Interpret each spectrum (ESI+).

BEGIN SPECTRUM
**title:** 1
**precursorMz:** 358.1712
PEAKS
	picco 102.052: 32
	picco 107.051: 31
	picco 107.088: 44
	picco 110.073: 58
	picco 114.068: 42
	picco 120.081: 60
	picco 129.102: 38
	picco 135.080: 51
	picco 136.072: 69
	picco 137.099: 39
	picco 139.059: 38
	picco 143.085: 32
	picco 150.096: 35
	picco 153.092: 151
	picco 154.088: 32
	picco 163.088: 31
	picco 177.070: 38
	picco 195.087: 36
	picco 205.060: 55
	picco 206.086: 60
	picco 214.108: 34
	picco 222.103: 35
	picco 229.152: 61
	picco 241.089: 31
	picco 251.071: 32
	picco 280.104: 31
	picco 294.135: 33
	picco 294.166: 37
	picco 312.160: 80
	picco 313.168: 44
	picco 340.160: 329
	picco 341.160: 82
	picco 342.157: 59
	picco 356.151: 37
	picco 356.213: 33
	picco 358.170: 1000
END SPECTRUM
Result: Precursor loses H2O to 340.160. Small ions: 143.085 C11H11+, 120.081 C8H10N+. Possible markers: 120.081 (phenylalanine immonium). Elutes at 3.3 min.

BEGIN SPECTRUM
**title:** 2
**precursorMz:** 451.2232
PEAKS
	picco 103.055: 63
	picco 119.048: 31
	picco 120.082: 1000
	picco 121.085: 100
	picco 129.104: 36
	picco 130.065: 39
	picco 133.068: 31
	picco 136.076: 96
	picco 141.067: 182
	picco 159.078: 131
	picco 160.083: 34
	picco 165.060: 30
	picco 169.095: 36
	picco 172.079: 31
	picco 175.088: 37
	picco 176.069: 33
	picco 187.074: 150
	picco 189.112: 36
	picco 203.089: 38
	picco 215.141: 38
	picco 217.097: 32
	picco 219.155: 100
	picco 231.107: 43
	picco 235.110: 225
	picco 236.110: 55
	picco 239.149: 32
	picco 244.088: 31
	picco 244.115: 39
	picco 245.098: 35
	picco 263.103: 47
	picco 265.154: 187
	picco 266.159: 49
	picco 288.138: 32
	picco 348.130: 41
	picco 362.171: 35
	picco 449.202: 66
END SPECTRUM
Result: Small ions: 136.076 C8H10NO+, 120.082 C8H10N+. Possible markers: 120.082 (phenylalanine immonium). Elutes at 3.3 min.

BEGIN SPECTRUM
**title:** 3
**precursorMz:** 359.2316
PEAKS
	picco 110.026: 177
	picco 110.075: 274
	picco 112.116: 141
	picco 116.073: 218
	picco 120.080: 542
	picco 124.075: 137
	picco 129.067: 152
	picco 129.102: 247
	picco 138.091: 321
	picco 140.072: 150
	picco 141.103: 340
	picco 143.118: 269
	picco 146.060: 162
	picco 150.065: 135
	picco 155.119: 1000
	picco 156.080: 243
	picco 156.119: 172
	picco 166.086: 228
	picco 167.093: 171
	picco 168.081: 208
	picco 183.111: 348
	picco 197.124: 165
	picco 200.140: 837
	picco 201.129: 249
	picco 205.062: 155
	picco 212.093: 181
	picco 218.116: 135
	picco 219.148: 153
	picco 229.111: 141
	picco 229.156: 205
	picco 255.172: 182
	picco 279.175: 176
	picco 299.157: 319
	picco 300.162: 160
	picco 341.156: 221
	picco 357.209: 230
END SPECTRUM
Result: Tentative composition C16H31N4O5+. This scan alone may not settle the call. Estimated probability 0.55. Elutes at 3.4 min.
Annotated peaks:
  m/z 299.157 C14H23N2O5+ (C2H8N2 lost)
  m/z 255.172 C13H23N2O3+ (C3H8N2O2 lost)
  m/z 229.156 C11H21N2O3+ (C5H10N2O2 lost)
  m/z 219.148 C13H19N2O+ (C3H12N2O4 lost)
  m/z 218.116 C13H16NO2+ (C3H15N3O3 lost)
  m/z 212.093 C10H14NO4+ (C6H17N3O lost)
  m/z 197.124 C5H17N4O4+ (C11H14O lost)
  m/z 183.111 C9H15N2O2+ (C7H16N2O3 lost)
  m/z 168.081 C12H10N+ (C4H21N3O5 lost)
  m/z 166.086 C9H12NO2+ (C7H19N3O3 lost)
  m/z 156.080 C11H10N+
  m/z 155.119 C8H15N2O+
  m/z 150.065 C7H8N3O+
  m/z 146.060 C9H8NO+
  m/z 143.118 C7H15N2O+
  m/z 141.103 C7H13N2O+
  m/z 138.091 C8H12NO+
  m/z 129.102 C6H13N2O+
  m/z 124.075 C7H10NO+
  m/z 120.080 C8H10N+

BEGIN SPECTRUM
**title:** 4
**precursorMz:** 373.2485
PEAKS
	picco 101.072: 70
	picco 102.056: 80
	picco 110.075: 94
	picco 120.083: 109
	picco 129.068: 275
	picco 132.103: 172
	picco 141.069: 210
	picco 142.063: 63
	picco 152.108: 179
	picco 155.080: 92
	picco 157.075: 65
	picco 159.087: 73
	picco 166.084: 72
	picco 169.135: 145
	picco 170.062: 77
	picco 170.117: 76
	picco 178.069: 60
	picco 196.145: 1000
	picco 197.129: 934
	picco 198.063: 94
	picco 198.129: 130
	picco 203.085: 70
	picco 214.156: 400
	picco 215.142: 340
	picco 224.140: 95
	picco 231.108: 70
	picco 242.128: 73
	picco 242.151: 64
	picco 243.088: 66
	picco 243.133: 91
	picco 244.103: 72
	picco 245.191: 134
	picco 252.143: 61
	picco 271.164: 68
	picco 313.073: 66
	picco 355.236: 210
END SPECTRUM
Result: Precursor loses H2O to 355.236. Ranked ion formulas (unconfirmed): C22H33N2O3+ (61% of fragment height). Top candidate: [M+H]+ of C22H32N2O3. If C22H33N2O3+: fragment formulas: 355.236 C22H31N2O2+, 245.191 C17H25O+, 242.151 C16H20NO+, 215.142 C15H19O+, 203.085 C16H11+, 197.129 C10H17N2O2+, 170.117 C9H16NO2+, 166.084 C9H12NO2+, 157.075 C10H9N2+, 155.080 C7H11N2O2+, 152.108 C9H14NO+, 141.069 C11H9+. Elutes at 3.4 min.

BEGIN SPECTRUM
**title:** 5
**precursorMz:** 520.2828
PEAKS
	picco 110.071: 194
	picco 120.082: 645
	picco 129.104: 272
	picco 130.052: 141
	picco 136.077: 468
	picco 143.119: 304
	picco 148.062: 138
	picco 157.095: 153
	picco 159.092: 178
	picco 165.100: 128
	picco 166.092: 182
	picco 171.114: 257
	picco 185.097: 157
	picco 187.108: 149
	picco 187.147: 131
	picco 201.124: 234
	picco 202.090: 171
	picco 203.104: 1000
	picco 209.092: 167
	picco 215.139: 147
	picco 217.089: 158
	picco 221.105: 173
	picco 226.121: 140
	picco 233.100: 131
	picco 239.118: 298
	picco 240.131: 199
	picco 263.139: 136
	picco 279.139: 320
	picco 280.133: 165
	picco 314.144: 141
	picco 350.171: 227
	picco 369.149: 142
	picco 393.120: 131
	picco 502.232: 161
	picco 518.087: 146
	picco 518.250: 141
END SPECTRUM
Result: Small ions: 143.119 C7H15N2O+, 120.082 C8H10N+. Possible markers: 120.082 (phenylalanine immonium). Elutes at 3.4 min.

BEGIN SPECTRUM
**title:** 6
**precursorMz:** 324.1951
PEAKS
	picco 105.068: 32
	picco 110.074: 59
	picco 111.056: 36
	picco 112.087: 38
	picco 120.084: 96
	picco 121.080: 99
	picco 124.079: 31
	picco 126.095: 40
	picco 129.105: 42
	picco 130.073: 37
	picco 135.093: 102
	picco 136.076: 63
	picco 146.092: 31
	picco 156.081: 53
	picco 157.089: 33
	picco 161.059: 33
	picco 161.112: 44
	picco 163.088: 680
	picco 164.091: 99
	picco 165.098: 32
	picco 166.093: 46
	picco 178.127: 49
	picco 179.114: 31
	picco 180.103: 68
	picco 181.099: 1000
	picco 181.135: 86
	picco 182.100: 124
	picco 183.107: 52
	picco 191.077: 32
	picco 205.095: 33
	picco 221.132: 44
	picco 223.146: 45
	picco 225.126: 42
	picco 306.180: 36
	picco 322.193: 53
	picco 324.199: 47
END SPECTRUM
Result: Tentative composition C21H26NO2+. Some main peaks are unassigned, so the spectrum may be mixed. Elutes at 3.4 min.

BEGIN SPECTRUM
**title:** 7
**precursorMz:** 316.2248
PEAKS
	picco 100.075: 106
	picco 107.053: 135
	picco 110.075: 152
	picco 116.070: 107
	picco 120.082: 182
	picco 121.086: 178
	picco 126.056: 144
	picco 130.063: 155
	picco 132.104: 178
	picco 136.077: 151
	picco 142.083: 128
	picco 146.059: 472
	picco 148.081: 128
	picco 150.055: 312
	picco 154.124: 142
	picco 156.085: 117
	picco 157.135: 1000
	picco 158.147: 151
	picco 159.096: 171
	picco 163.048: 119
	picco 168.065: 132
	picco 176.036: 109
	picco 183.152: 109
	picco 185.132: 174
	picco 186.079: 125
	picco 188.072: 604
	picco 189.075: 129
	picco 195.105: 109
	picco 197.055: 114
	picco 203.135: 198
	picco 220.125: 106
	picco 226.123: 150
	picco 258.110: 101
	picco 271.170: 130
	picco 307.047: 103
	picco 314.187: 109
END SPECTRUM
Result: Tentative composition C15H30N3O4+. This scan alone may not settle the call. Elutes at 3.5 min.

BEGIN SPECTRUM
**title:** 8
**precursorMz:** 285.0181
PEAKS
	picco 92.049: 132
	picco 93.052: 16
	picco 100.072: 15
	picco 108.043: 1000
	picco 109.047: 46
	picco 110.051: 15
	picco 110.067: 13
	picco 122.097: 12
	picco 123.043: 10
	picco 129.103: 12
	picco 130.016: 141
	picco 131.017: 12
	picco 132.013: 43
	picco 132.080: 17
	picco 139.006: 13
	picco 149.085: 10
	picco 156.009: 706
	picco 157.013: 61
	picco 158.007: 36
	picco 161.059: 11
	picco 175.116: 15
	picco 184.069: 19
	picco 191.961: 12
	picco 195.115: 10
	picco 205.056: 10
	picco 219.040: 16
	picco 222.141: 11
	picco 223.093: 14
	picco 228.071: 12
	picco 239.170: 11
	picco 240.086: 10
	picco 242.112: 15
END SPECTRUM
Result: [M+H]+ of C10H9ClN4O2S, probably Sulfachloropyridazine, Nc1ccc(S(=O)(=O)Nc2ccc(Cl)nn2)cc1. Estimated probability 0.82. Elutes at 3.6 min.
Possible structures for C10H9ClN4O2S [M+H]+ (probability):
  Sulfachloropyridazine, Nc1ccc(S(=O)(=O)Nc2ccc(Cl)nn2)cc1 82%
  Sulfaclozine, Nc1ccc(S(=O)(=O)Nc2cncc(Cl)n2)cc1 5%
  something else 13%
Annotated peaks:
  m/z 130.016 C4H5ClN3+ (C6H5NO2S lost)
  m/z 108.043 C6H6NO+ (C4H4ClN3OS lost)
  m/z 92.049 C6H6N+ (C4H4ClN3O2S lost)

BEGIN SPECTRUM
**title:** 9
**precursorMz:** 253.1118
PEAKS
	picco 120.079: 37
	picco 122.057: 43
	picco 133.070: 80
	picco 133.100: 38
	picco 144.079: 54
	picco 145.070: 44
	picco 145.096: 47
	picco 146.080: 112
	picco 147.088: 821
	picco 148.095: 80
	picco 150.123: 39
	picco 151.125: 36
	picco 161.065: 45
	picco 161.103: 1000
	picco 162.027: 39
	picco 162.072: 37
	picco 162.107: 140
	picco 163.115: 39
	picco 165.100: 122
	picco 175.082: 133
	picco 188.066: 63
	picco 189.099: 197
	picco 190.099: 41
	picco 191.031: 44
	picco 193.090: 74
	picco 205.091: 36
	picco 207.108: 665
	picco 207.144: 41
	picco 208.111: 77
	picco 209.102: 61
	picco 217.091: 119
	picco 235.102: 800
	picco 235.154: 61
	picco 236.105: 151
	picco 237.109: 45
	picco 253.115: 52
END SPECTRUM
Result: Precursor loses H2O to 235.102, 2 H2O to 217.091. Elutes at 3.7 min.

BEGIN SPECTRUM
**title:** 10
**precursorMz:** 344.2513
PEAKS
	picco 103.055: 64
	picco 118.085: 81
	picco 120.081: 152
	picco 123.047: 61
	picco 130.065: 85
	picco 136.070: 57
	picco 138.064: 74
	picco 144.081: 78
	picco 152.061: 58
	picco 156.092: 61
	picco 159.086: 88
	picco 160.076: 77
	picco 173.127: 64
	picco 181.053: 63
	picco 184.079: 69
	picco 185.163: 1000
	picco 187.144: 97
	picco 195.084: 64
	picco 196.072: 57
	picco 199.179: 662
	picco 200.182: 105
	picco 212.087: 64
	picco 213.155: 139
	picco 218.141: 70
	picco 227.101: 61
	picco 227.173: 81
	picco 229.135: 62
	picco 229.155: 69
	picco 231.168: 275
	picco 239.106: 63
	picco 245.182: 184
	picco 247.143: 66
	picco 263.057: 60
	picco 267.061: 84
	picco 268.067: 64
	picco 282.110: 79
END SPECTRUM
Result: Tentative composition C17H34N3O4+. This scan alone may not settle the call. Some main peaks are unassigned, so the spectrum may be mixed. Elutes at 3.7 min.

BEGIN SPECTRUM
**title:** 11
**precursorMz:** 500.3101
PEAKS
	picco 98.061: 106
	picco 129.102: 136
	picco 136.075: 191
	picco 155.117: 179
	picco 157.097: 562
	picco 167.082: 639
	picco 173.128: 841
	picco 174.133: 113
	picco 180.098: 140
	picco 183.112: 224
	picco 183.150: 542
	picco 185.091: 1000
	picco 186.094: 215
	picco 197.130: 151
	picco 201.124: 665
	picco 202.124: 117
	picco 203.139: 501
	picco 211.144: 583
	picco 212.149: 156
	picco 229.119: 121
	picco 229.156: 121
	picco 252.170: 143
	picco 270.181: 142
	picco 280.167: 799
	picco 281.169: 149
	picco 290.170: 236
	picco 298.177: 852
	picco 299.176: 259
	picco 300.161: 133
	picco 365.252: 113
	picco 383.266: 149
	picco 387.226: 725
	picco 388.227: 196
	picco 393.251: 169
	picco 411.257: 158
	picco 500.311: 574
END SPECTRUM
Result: Small ions: 98.061 C5H8NO+. Elutes at 3.8 min.

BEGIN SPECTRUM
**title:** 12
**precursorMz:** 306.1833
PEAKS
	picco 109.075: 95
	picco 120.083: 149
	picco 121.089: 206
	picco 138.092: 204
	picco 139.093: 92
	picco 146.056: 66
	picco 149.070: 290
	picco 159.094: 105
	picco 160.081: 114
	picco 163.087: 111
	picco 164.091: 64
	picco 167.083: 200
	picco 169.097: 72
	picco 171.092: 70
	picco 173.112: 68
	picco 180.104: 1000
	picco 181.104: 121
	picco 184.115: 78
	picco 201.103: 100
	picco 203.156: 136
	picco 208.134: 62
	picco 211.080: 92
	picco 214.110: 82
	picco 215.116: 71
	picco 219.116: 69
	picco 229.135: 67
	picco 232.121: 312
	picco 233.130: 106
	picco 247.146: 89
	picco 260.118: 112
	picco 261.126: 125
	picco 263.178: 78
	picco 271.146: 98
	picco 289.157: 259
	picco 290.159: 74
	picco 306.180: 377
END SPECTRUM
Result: Tentative composition C16H24N3O3+. This scan alone may not settle the call. Elutes at 3.8 min.

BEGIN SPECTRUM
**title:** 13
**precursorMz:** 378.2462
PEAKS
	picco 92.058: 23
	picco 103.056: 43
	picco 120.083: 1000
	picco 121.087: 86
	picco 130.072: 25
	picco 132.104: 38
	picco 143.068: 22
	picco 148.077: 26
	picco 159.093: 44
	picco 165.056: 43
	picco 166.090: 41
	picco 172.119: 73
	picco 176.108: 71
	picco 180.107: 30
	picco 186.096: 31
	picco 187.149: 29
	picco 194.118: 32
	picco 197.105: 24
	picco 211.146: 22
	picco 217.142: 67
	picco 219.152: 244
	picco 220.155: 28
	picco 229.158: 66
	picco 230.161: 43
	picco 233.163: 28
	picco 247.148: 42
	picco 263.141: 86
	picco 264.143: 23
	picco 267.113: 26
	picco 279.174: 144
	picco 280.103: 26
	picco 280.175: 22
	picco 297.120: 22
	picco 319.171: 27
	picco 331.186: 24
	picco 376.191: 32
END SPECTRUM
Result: Tentative composition C22H36NO2S+. This scan alone may not settle the call. Estimated probability 0.71. Elutes at 4.1 min.
Possible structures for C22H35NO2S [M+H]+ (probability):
  3-phenyl-2-(tridecanethioylamino)propanoic acid, CCCCCCCCCCCCC(=S)NC(Cc1ccccc1)C(=O)O 24%
  something else 76%
Annotated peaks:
  m/z 229.158 C16H21O+ (C6H15NOS lost)
  m/z 166.090 C6H16NO2S+
  m/z 120.083 C5H14NS+
  m/z 103.056 C5H11S+

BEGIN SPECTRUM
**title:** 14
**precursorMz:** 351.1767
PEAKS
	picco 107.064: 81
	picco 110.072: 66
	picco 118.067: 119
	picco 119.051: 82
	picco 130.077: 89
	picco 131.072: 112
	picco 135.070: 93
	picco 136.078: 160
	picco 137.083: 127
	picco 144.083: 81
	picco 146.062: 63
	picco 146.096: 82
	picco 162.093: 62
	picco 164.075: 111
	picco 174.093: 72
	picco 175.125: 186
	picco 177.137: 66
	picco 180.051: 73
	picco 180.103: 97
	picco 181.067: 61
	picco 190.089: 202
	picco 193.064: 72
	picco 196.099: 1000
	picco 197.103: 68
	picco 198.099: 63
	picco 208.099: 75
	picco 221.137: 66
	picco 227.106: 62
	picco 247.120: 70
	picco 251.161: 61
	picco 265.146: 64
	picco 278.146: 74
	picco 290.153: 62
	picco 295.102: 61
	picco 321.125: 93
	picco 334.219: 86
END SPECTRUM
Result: Small ions: 146.096 C10H12N+. Ranked ion formulas (unconfirmed): C15H31N2O3S2+ (78% of fragment height). Elutes at 4.3 min.

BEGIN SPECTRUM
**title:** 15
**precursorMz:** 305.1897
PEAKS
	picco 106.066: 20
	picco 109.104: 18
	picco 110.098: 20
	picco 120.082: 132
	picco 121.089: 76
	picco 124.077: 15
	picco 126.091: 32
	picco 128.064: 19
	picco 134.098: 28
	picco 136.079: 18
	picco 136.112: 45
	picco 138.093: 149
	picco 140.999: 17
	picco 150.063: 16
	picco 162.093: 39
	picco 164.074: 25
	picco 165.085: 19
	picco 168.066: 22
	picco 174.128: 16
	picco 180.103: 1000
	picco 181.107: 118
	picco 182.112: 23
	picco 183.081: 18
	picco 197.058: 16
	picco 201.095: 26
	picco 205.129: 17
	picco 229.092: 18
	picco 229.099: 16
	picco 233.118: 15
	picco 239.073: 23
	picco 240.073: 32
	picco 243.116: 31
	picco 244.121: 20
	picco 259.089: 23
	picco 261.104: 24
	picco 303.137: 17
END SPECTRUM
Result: Ranked ion formulas (unconfirmed): C14H29N2O3S+ (62% of fragment height). Elutes at 4.4 min.

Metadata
Organisms in the study include: Homo sapiens, Rattus norvegicus
Mass spectrometer: maXis
Preparation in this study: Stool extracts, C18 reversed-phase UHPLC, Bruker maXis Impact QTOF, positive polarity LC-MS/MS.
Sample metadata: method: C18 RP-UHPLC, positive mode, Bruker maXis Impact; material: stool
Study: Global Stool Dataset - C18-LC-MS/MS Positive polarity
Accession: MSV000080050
